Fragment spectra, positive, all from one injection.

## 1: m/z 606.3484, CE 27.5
+++ (above 30% of base peak): 55.0551 [C4H7+], 67.0551 [C5H7+], 83.0862 [C6H11+], 97.1017 [C7H13+], 125.0963 [C8H13O+], 189.1121 [C9H17O4+], 213.1123 [C11H17O4+], 227.1277 [C12H19O4+], 383.2064 [C20H31O7+], 401.2166 [C20H33O8+], 415.2321 [C21H35O8+], 553.2993, 571.3099
++ (5-30%): 55.0187 [C3H3O+], 69.0344 [C4H5O+], 69.0707 [C5H9+], 79.0550 [C6H7+], 81.0705 [C6H9+], 91.0548 [C7H7+], 93.0704 [C7H9+], 95.0860 [C7H11+], 107.0859 [C8H11+], 111.0807 [C7H11O+], 135.0806 [C9H11O+], 139.0755 [C8H11O2+], 153.0912 [C9H13O2+], 157.0863 [C8H13O3+], 171.1017 [C9H15O3+], 175.0968 [C8H15O4+], 231.1229 [C11H19O5+], 245.1387 [C12H21O5+], 365.1962, 397.2213 [C21H33O7+], 535.2917 [C29H43O9+]
+ (below 5%): 71.1036, 379.2111
Identity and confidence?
Tentative composition C29H52NO12+.

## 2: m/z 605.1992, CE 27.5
+++ (above 30% of base peak): 605.1986 [precursor]
++ (5-30%): 408.1178 [C21H21NaO7+•]
+ (below 5%): 55.0550 [C4H7+], 69.0398, 69.0441, 107.0497 [C7H7O+], 112.8502, 123.0441 [C7H7O2+], 137.0599 [C8H9O2+], 163.0397 [C9H7O3+], 167.0705 [C9H11O3+], 205.0499 [C11H9O4+], 238.9626, 261.9089, 305.2755, 363.0801, 393.0944 [C20H18NaO7+], 394.0942, 409.1224, 575.1882 [C30H32NaO10+], 596.6505
What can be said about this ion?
[M+Na]+ of C31H34O11; best candidate, uncertain: buddlenol A, COc1cc(C(O)C(CO)Oc2c(OC)cc(C3Oc4c(OC)cc(C=CC=O)cc4C3CO)cc2OC)ccc1O.
Ranked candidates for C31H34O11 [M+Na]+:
buddlenol A, COc1cc(C(O)C(CO)Oc2c(OC)cc(C3Oc4c(OC)cc(C=CC=O)cc4C3CO)cc2OC)ccc1O, p=0.60
other, p=0.40

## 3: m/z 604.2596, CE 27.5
+++ (above 30% of base peak): 109.0287 [C6H5O2+], 141.0544 [C7H9O3+], 151.0753 [C9H11O2+], 153.0544 [C8H9O3+], 169.0495 [C8H9O4+], 178.0988 [C11H14O2+•], 181.0494 [C9H9O4+], 359.1484
++ (5-30%): 81.0341 [C5H5O+], 85.0291 [C4H5O2+], 91.0549 [C7H7+], 107.0494 [C7H7O+], 121.0652 [C8H9O+], 123.0444 [C7H7O2+], 125.0598 [C7H9O2+], 126.0314, 137.0595 [C8H9O2+], 153.0182 [C7H5O4+], 161.0593 [C10H9O2+], 163.0753 [C10H11O2+], 165.0550 [C9H9O3+], 165.0910 [C10H13O2+], 167.0702 [C9H11O3+], 177.0911 [C11H13O2+], 179.1066 [C11H15O2+], 191.0701 [C11H11O3+], 193.0497 [C10H9O4+], 193.0861 [C11H13O3+], 195.0653 [C10H11O4+], 211.0598 [C10H11O5+], 211.0970 [C11H15O4+], 221.0814 [C12H13O4+], 233.0803 [C13H13O4+], 251.0916 [C13H15O5+], 371.1494, 389.1585
What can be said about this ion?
Tentative composition C27H42NO14+.

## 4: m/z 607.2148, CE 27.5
+++ (above 30% of base peak): 607.2148 [precursor]
+ (below 5%): 108.0371, 169.8745, 243.0660 [C14H11O4+], 445.1628 [C25H26NaO6+]
What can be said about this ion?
C31H36NaO11+; most likely C31H36O11 as [M+Na]+. No structure assigned.

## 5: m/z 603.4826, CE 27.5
+++ (above 30% of base peak): 67.0550 [C5H7+], 69.0706 [C5H9+], 79.0549 [C6H7+], 81.0705 [C6H9+], 93.0704 [C7H9+], 95.0860 [C7H11+], 107.0859 [C8H11+], 109.1016 [C8H13+], 121.1014 [C9H13+], 135.1169 [C10H15+], 163.0390 [C9H7O3+], 279.2319 [C18H31O2+]
++ (5-30%): 55.0551 [C4H7+], 83.0862 [C6H11+], 91.0546 [C7H7+], 97.1017 [C7H13+], 105.0703 [C8H9+], 119.0859 [C9H11+], 123.1170 [C9H15+], 131.0856 [C10H11+], 133.1014 [C10H13+], 145.1010 [C11H13+], 147.1167 [C11H15+], 149.1324 [C11H17+], 161.1329 [C12H17+], 163.1481 [C12H19+], 187.1482 [C14H19+], 189.1640 [C14H21+], 217.1954 [C16H25+], 235.2055 [C16H27O+], 253.2163 [C16H29O2+], 261.2210 [C18H29O+], 297.2422 [C18H33O3+], 513.4295 [C34H57O3+], 531.4399 [C34H59O4+], 549.4510 [C34H61O5+]
What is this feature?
C34H67O8+; most likely C34H66O8 as [M+H]+. No structure assigned.

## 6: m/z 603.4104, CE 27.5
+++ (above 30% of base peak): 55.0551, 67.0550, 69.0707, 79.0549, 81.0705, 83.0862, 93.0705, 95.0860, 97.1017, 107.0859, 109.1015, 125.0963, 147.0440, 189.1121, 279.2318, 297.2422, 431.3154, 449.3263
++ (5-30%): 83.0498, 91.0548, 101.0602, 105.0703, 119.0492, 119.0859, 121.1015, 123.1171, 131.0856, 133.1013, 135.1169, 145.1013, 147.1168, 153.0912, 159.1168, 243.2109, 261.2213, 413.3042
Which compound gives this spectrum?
Tentative formulas, best first: C32H59O10+, score 0.56. If right, neutral C32H58O10, [M+H]+. If C32H59O10+: fragments: 297.2422 C18H33O3+, 279.2318 C18H31O2+, 261.2213 C18H29O+, 243.2109 C18H27+, 189.1121 C9H17O4+, 159.1168 C12H15+, 153.0912 C9H13O2+, 147.1168 C11H15+, 147.0440 C9H7O2+, 145.1013 C11H13+, 135.1169 C10H15+, 133.1013 C10H13+, 131.0856 C10H11+, 125.0963 C8H13O+, 123.1171 C9H15+, 121.1015 C9H13+, 119.0859 C9H11+, 119.0492 C8H7O+, 109.1015 C8H13+, 107.0859 C8H11+, 105.0703 C8H9+, 101.0602 C5H9O2+, 97.1017 C7H13+, 95.0860 C7H11+, 93.0705 C7H9+, 91.0548 C7H7+, 83.0862 C6H11+, 83.0498 C5H7O+, 81.0705 C6H9+, 79.0549 C6H7+, 69.0707 C5H9+, 67.0550 C5H7+, 55.0551 C4H7+. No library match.

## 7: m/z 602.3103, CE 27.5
+++ (above 30% of base peak): 93.0704 [C7H9+], 162.0219 [C5H8NO3S+], 167.0703 [C9H11O3+], 277.2161 [C18H29O2+]
++ (5-30%): 55.0551 [C4H7+], 58.9958 [C2H3S+], 67.0550 [C5H7+], 69.0706 [C5H9+], 76.0222 [C2H6NS+], 79.0549 [C6H7+], 81.0705 [C6H9+], 84.0450 [C4H6NO+], 91.0548 [C7H7+], 95.0861 [C7H11+], 105.0703 [C8H9+], 107.0859 [C8H11+], 109.1015 [C8H13+], 116.0167 [C4H6NOS+], 119.0857 [C9H11+], 121.1014 [C9H13+], 130.0502 [C5H8NO3+], 131.0858 [C10H11+], 133.1013 [C10H13+], 135.1169 [C10H15+], 144.0114 [C5H6NO2S+], 145.1011 [C11H13+], 147.1166 [C11H15+], 149.1325 [C11H17+], 179.0486, 259.2057 [C18H27O+], 278.2206, 370.2404 [C20H36NO3S+], 455.2570 [C23H39N2O5S+], 473.2676 [C23H41N2O6S+], 527.2786 [C26H43N2O7S+], 602.3114 [precursor]
Annotation?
C28H48N3O9S+; most likely C28H47N3O9S as [M+H]+. No structure assigned. Class: Carboxylic acids and derivatives.

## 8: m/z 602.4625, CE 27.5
+++ (above 30% of base peak): 55.0550 [C4H7+], 69.0707 [C5H9+], 81.0706 [C6H9+], 83.0862 [C6H11+], 97.1017 [C7H13+], 125.0963 [C8H13O+], 175.0964 [C8H15O4+], 189.1122 [C9H17O4+]
++ (5-30%): 57.0706 [C4H9+], 67.0550 [C5H7+], 71.0864 [C5H11+], 79.0549 [C6H7+], 93.0706 [C7H9+], 95.0496 [C6H7O+], 95.0860 [C7H11+], 97.0652 [C6H9O+], 107.0860 [C8H11+], 109.1015 [C8H13+], 111.0810 [C7H11O+], 119.0860 [C9H11+], 121.1017 [C9H13+], 131.0865 [C10H11+], 135.1170 [C10H15+], 139.0758 [C8H11O2+], 139.1116 [C9H15O+], 143.1068 [C8H15O2+], 153.0910 [C9H13O2+], 157.0854 [C8H13O3+], 171.1018 [C9H15O3+], 237.2222 [C16H29O+], 255.2315 [C16H31O2+], 379.3212 [C24H43O3+], 393.3378 [C25H45O3+], 397.3308 [C24H45O4+], 411.3476 [C25H47O4+], 425.3245
What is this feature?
Tentative composition C33H64NO8+.
Ranked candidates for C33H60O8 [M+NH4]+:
PM-Toxin A, CCCCCC(O)CC(=O)CCCCCC(O)CC(=O)CCCCCC(O)CC(=O)CCCCCC(O)CC(C)=O, p=0.19
other, p=0.81

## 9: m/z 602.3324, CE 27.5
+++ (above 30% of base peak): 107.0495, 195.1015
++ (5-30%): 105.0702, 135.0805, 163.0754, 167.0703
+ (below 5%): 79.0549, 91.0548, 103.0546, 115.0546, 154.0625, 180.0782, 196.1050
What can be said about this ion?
Tentative formulas, best first: C33H48NO9+, score 0.83. If C33H48NO9+: fragment formulas: 195.1015 C11H15O3+, 167.0703 C9H11O3+, 163.0754 C10H11O2+, 135.0805 C9H11O+, 107.0495 C7H7O+, 105.0702 C8H9+, 79.0549 C6H7+. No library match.

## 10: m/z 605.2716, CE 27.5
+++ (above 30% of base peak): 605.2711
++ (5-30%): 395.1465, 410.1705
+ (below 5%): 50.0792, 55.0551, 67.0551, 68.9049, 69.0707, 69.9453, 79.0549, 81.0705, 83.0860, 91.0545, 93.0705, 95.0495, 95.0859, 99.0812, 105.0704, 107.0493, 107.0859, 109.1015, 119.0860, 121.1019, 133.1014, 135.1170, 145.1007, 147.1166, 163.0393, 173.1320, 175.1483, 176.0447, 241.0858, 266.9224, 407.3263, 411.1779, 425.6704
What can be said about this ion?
Low-mass fragments fit 147.1166 C11H15+, 135.1170 C10H15+, 133.1014 C10H13+, 121.1019 C9H13+, 119.0860 C9H11+, 109.1015 C8H13+, 107.0859 C8H11+, 107.0493 C7H7O+, 105.0704 C8H9+, 95.0859 C7H11+, 95.0495 C6H7O+, 93.0705 C7H9+, 91.0545 C7H7+, 83.0860 C6H11+, 81.0705 C6H9+, 79.0549 C6H7+. Often a marker: 91.0545 (benzyl or tropylium); isomers are possible. Tentative formulas, best first: C28H46O12P+, score 0.39; C33H42NaO9+, score 0.23. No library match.

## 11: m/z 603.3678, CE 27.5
+++ (above 30% of base peak): 123.0807 [C8H11O+], 151.0754 [C9H11O2+], 163.0390 [C9H7O3+]
++ (5-30%): 67.0551 [C5H7+], 69.0707 [C5H9+], 79.0550 [C6H7+], 81.0705 [C6H9+], 91.0547 [C7H7+], 93.0704 [C7H9+], 95.0861 [C7H11+], 105.0702 [C8H9+], 107.0860 [C8H11+], 109.1015 [C8H13+], 117.0337 [C8H5O+], 119.0857 [C9H11+], 121.1015 [C9H13+], 123.1169 [C9H15+], 133.1011 [C10H13+], 135.0442 [C8H7O2+], 135.0805 [C9H11O+], 135.1168 [C10H15+], 145.0284 [C9H5O2+], 147.1168 [C11H15+], 149.0962 [C10H13O+], 149.1325 [C11H17+], 159.1169 [C12H15+], 161.1327 [C12H17+], 163.1484 [C12H19+], 175.1119 [C12H15O+], 181.0495 [C9H9O4+], 187.1471, 189.1636 [C14H21+], 191.1794 [C14H23+], 257.2260 [C19H29+], 273.2576 [C20H33+], 603.3677 [precursor]
Identity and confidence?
Tentative composition C38H51O6+.

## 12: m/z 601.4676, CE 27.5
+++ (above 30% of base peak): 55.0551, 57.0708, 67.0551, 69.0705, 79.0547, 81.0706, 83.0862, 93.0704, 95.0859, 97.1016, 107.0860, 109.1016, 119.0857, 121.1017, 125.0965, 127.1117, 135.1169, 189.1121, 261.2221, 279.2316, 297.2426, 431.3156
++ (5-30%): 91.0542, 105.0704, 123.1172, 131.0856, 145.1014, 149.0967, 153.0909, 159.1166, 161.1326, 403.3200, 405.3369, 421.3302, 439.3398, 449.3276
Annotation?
Low-mass fragments fit 161.1326 C12H17+, 159.1166 C12H15+, 149.0967 C10H13O+, 145.1014 C11H13+, 135.1169 C10H15+, 131.0856 C10H11+, 127.1117 C8H15O+, 125.0965 C8H13O+, 123.1172 C9H15+, 121.1017 C9H13+, 119.0857 C9H11+, 109.1016 C8H13+, 107.0860 C8H11+, 105.0704 C8H9+, 97.1016 C7H13+, 95.0859 C7H11+, 93.0704 C7H9+, 91.0542 C7H7+, 83.0862 C6H11+, 81.0706 C6H9+, 79.0547 C6H7+, 69.0705 C5H9+. Often a marker: 91.0542 (benzyl or tropylium); isomers are possible. No formula scored well. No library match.

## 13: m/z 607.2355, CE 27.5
+++ (above 30% of base peak): 607.2354 [precursor]
++ (5-30%): 189.0521 [C9H10NaO3+], 234.0861 [C11H15NaO4+•], 365.1205 [C16H22NaO8+], 379.1359 [C17H24NaO8+], 445.1829 [C22H30NaO8+]
+ (below 5%): 185.0421 [C6H10NaO5+], 202.0605, 203.0682 [C10H12NaO3+], 216.0755 [C11H13NaO3+•], 217.0833 [C11H14NaO3+], 219.0624 [C10H12NaO4+], 233.0781 [C11H14NaO4+], 235.0925, 247.0943 [C12H16NaO4+], 366.1239, 380.1364, 395.1309 [C17H24NaO9+], 415.1722 [C21H28NaO7+], 444.1750, 445.2409, 577.2242 [C27H38NaO12+]
Identity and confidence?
Tentatively COc1cc(CCCO)cc(OC)c1OC(CO)Cc1cc(OC)c(OC2OC(CO)C(O)C(O)C2O)c(OC)c1 or a related isomer (C28H40O13, [M+Na]+). Class: Lignan glycosides.
Ranked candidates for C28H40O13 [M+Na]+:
COc1cc(CCCO)cc(OC)c1OC(CO)Cc1cc(OC)c(OC2OC(CO)C(O)C(O)C2O)c(OC)c1, p=0.50
other, p=0.50

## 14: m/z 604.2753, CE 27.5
+++ (above 30% of base peak): 87.0447 [C4H7O2+]
++ (5-30%): 81.0344 [C5H5O+], 85.0294 [C4H5O2+], 93.0704 [C7H9+], 95.0858 [C7H11+], 118.8829, 123.0442 [C7H7O2+], 131.0497 [C9H7O+], 135.0439 [C8H7O2+], 137.0599 [C8H9O2+], 151.0762 [C9H11O2+], 153.0180 [C7H5O4+], 153.0545 [C8H9O3+], 163.0749 [C10H11O2+], 167.0705 [C9H11O3+], 181.0500 [C9H9O4+], 227.1274 [C12H19O4+], 237.0297, 327.1210, 359.1492 [C20H23O6+], 442.1567
+ (below 5%): 97.0648 [C6H9O+], 115.9909, 119.0855 [C9H11+]
What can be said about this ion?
Tentative composition C31H42NO11+.

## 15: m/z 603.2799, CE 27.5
+++ (above 30% of base peak): 137.0597 [C8H9O2+], 167.0704 [C9H11O3+]
++ (5-30%): 122.0367, 193.0863 [C11H13O3+], 406.1017
+ (below 5%): 94.0417, 123.0448, 151.0384, 163.0756 [C10H11O2+], 181.0860, 184.7918, 188.8901, 211.0961, 389.2292
Which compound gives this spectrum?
Tentative composition C32H43O11+.

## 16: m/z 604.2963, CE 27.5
+++ (above 30% of base peak): 181.0859 [C10H13O3+]
++ (5-30%): 148.0518 [C9H8O2+•]
+ (below 5%): 137.0598, 182.0893
Identity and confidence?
Tentative composition C28H46NO13+.

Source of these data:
Organism listed for the study: Callistemon rigidus
MS platform: Q Exactive
Project: Reference metabolome of Callistemon rigidus, several tissues, redundant spectra removed
